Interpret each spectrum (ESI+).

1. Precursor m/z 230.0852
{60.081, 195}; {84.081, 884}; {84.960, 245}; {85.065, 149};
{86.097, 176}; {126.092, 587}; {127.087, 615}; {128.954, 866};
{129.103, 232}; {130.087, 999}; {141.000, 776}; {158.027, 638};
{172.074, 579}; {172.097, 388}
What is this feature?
Small ions: 130.087 C6H12NO2+, 126.092 C7H12NO+, 86.097 C5H12N+, 85.065 C5H9O+, 84.081 C5H10N+, 60.081 C3H10N+. Possible markers: 86.097 (leucine or isoleucine immonium), 84.081 (lysine or pipecolate immonium). RT 6.5 min.

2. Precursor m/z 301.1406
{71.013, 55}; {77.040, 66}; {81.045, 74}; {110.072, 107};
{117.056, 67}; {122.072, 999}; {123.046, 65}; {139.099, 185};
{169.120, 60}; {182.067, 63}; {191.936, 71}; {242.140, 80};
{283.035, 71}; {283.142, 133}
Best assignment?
Small ions: 139.099 C6H11N4+, 122.072 C6H8N3+, 110.072 C5H8N3+, 81.045 C4H5N2+, 71.013 C3H3O2+. RT 6.5 min.

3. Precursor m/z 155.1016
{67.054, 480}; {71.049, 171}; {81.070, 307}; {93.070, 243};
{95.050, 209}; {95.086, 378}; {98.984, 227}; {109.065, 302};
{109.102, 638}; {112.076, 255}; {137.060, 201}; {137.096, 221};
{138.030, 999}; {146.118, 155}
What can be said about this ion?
Not annotated. RT 5.0 min.

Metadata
MS platform: Q Exactive
Preparation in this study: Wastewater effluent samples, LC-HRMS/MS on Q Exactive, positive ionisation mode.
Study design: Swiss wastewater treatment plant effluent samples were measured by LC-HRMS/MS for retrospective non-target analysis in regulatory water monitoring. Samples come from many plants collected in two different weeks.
Material: wastewater effluent
Method: positive mode LC-MS/MS Q Exactive
Study: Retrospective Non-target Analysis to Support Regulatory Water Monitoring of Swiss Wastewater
Keywords: wastewater, wastewater effluent
